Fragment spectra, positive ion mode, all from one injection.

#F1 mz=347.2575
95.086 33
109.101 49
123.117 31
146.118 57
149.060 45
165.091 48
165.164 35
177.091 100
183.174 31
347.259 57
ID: Ion C22H35O3+, likely [M+H]+ of C22H34O3; structure open. Confidence 0.76. Retention time: 21.7 min.
Annotated peaks: 95.086 C7H11+; 109.101 C8H13+; 123.117 C9H15+; 149.060 C9H9O2+; 165.091 C10H13O2+; 165.164 C12H21+; 177.091 C11H13O2+; 183.174 C12H23O+; 347.259 precursor

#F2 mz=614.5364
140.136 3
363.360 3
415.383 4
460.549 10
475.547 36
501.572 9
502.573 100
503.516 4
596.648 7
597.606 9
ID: Reads as inorganic or metal-containing ion. This scan alone may not settle the call. Confidence 0.62. Retention time: 23.0 min.

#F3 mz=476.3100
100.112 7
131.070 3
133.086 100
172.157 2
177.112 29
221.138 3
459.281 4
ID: [M+NH4]+ of C20H42O11, probably decaethylene glycol, OCCOCCOCCOCCOCCOCCOCCOCCOCCOCCO. Class: Organooxygen compounds. Confidence 0.85. Retention time: 3.9 min.
Annotated peaks: 133.086 C6H13O3+; 177.112 C8H17O4+
Chance of each structure for C20H42O11 [M+NH4]+: decaethylene glycol, OCCOCCOCCOCCOCCOCCOCCOCCOCCOCCO 0.85; other 0.15

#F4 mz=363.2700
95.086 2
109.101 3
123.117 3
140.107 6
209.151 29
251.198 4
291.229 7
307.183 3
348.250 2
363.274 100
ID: By mass alone: 123.117 C9H15+, 109.101 C8H13+, 95.086 C7H11+. Retention time: 23.7 min.

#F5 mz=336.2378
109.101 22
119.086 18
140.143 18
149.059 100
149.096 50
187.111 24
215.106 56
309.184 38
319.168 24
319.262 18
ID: By mass alone: 140.143 C9H18N+, 119.086 C9H11+, 109.101 C8H13+. Retention time: 12.2 min.

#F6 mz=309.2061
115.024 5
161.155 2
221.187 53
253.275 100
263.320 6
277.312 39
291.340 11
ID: The ion is C18H29O4+. This scan alone may not settle the call. Some main peaks are unassigned, so the spectrum may be mixed. Retention time: 12.0 min.

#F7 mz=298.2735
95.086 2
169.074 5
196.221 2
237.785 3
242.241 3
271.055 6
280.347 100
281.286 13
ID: The ion is C18H36NO2+. Some main peaks are unassigned, so the spectrum may be mixed. Retention time: 21.8 min.

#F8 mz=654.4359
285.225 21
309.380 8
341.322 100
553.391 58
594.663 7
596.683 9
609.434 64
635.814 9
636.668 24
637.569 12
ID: Formula candidates: C39H60NO7+ (score 0.19, explains 42%). Retention time: 23.1 min.

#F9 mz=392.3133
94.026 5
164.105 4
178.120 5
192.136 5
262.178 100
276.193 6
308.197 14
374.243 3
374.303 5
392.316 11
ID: Formula candidates: C19H42N3O5+ (score 0.19, explains 88%). Retention time: 21.8 min.

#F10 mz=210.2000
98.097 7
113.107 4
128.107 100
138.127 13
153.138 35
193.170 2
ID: Unassigned. Retention time: 12.1 min.

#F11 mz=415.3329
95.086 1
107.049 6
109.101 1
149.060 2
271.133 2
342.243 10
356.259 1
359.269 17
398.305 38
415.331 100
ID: Mass differences fit NH3 to 398.305, C4H8 to 359.269. Formula candidates: C26H43N2O2+ (score 0.84, explains 87%). If C26H43N2O2+: assigned ions: 398.305 C26H40NO2+, 359.269 C22H35N2O2+, 342.243 C22H32NO2+, 149.060 C9H9O2+, 107.049 C7H7O+. Retention time: 23.8 min.

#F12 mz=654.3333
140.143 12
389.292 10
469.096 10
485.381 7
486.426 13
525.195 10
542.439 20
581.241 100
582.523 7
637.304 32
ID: Best ion formula, uncertain: C33H54NO8P2+. This scan alone may not settle the call. Confidence 0.60. Retention time: 24.1 min.
Annotated peaks: 581.241 C29H43O8P2+; 637.304 C33H51O8P2+
Chance of each structure for C33H50O8P2 [M+NH4]+: CC(C)(C)c1ccc(OP2(=O)OCC3(CO2)COP(=O)(Oc2ccc(C(C)(C)C)cc2C(C)(C)C)OC3)c(C(C)(C)C)c1 0.21; other 0.79

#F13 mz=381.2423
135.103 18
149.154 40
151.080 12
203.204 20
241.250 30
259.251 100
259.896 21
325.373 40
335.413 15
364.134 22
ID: Best ion formula, uncertain: C25H33O3+. This scan alone may not settle the call. Some main peaks are unassigned, so the spectrum may be mixed. Retention time: 22.7 min.

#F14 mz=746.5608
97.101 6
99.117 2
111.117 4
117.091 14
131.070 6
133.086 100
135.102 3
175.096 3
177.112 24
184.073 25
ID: [M+NH4]+ of C37H76O13; a weak lead is CCCCCCCCCCCCCOCCOCCOCCOCCOCCOCCOCCOCCOCCOCCOCCOCCO or something close to it. Class: Organooxygen compounds. Confidence 0.51. Retention time: 20.3 min.
Annotated peaks: 97.101 C7H13+; 117.091 C6H13O2+; 131.070 C6H11O3+; 133.086 C6H13O3+; 177.112 C8H17O4+; 184.073 C9H12O4+•
Chance of each structure for C37H76O13 [M+NH4]+: CCCCCCCCCCCCCOCCOCCOCCOCCOCCOCCOCCOCCOCCOCCOCCOCCO 0.35; CC(C)CCCCCCCCCCOCCOCCOCCOCCOCCOCCOCCOCCOCCOCCOCCOCCO 0.06; other 0.59

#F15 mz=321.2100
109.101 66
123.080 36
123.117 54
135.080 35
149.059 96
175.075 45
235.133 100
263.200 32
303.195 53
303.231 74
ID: By mass alone: 123.117 C9H15+, 109.101 C8H13+. Retention time: 11.5 min.

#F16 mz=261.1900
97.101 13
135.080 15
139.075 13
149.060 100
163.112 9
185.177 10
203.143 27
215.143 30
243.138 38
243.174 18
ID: By mass alone: 97.101 C7H13+. Retention time: 9.4 min.

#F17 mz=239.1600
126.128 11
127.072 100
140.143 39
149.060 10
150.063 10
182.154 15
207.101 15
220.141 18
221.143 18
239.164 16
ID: Not annotated. Retention time: 6.9 min.

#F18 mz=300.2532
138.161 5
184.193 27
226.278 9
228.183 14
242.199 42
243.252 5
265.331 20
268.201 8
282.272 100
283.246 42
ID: Best ion formula, uncertain: C17H34NO3+. Some main peaks are unassigned, so the spectrum may be mixed. Retention time: 9.6 min.

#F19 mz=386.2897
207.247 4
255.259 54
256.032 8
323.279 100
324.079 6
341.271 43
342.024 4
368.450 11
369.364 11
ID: Best ion formula, uncertain: C21H40NO5+. Retention time: 9.5 min.

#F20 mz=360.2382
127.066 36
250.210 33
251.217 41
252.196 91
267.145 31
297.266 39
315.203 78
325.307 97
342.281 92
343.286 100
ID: No annotation. Retention time: 5.5 min.

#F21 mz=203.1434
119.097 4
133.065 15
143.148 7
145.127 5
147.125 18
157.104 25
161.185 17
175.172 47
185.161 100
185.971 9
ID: Best ion formula, uncertain: C14H19O+. Possibly formed in the source. Some main peaks are unassigned, so the spectrum may be mixed. Retention time: 7.4 min.

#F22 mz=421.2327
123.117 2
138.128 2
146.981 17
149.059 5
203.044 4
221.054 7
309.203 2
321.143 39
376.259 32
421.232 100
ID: [M+Na]+ of C18H39O7P; a weak lead is Tri(butoxyethyl)phosphate, CCCCOCCOP(=O)(OCCOCCCC)OCCOCCCC or something close to it. Class: Organic phosphoric acids and derivatives. Confidence 0.67. Retention time: 15.4 min.
Annotated peaks: 123.117 C9H15+; 146.981 C2H5NaO4P+; 149.059 C9H9O2+; 203.044 C6H13NaO4P+; 221.054 C6H15NaO5P+; 321.143 C12H27NaO6P+; 421.232 precursor

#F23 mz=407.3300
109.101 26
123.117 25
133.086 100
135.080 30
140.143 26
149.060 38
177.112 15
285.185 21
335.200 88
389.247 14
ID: By mass alone: 140.143 C9H18N+, 123.117 C9H15+, 109.101 C8H13+. Retention time: 20.3 min.

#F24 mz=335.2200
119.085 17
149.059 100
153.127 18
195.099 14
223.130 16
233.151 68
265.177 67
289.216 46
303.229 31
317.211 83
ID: Mass differences fit H2O to 317.211, CH2O2 to 289.216. By mass alone: 119.085 C9H11+. Retention time: 12.5 min.

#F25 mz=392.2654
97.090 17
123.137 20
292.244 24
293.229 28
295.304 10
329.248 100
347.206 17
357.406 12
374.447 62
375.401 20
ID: Mass differences fit C2H7N to 347.206. Retention time: 5.8 min.

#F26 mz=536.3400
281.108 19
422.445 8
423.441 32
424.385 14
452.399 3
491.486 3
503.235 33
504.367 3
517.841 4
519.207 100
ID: Reads as siloxane background ion. This scan alone may not settle the call. Confidence 0.93. Retention time: 11.4 min.

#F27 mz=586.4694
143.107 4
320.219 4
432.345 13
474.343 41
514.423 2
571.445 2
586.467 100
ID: Formula candidates: C33H64NO7+ (score 0.17, explains 100%). Retention time: 24.1 min.

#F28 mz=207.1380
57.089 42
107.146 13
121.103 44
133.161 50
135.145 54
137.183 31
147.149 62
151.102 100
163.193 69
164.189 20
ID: The ion is C13H19O2+. This scan alone may not settle the call. Some main peaks are unassigned, so the spectrum may be mixed. Retention time: 7.7 min.

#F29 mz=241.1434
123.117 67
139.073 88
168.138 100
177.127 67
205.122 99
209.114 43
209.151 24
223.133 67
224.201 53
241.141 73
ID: Ion C13H21O4+, likely [M+H]+ of C13H20O4; structure open. Confidence 0.75. Retention time: 4.2 min.
Annotated peaks: 123.117 C9H15+; 177.127 C12H17O+; 205.122 C13H17O2+; 223.133 C13H19O3+; 241.141 precursor

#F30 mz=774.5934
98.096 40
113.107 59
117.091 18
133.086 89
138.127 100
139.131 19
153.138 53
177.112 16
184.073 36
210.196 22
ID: By mass alone: 153.138 C9H17N2+, 138.127 C9H16N+, 113.107 C6H13N2+, 98.096 C6H12N+. Retention time: 24.6 min.

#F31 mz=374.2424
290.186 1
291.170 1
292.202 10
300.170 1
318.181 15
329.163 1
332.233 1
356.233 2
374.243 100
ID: Mass differences fit H2O to 356.233, C4H8 to 318.181. Formula candidates: C21H32N3O3+ (score 0.78, explains 91%); C17H38NNaO4P+ (score 0.12, explains 91%). If right, neutral C21H31N3O3, [M+H]+. If C21H32N3O3+: fragment formulas: 356.233 C21H30N3O2+, 332.233 C19H30N3O2+, 318.181 C17H24N3O3+, 300.170 C17H22N3O2+, 292.202 C16H26N3O2+, 291.170 C16H23N2O3+, 290.186 C16H24N3O2+. Retention time: 7.5 min.

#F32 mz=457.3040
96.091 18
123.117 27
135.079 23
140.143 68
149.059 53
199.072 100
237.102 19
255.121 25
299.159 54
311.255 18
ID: By mass alone: 140.143 C9H18N+, 123.117 C9H15+. Retention time: 15.0 min.

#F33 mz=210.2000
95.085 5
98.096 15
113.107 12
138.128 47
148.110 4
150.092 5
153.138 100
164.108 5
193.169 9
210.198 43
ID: No annotation. Retention time: 11.1 min.

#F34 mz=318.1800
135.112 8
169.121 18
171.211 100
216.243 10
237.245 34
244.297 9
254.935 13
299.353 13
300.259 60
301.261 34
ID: By mass alone: 135.112 C5H15N2O2+. Retention time: 6.9 min.

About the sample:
Sample origin: Homo sapiens
Instrument: LTQ Orbitrap Velos
Run details: time: 0 h; material: primary human airway epithelial cells; treatment: icMERS-CoV infection; method: lipidomics LC-MS/MS positive mode, HSS T3 column, LTQ Orbitrap Velos
Project: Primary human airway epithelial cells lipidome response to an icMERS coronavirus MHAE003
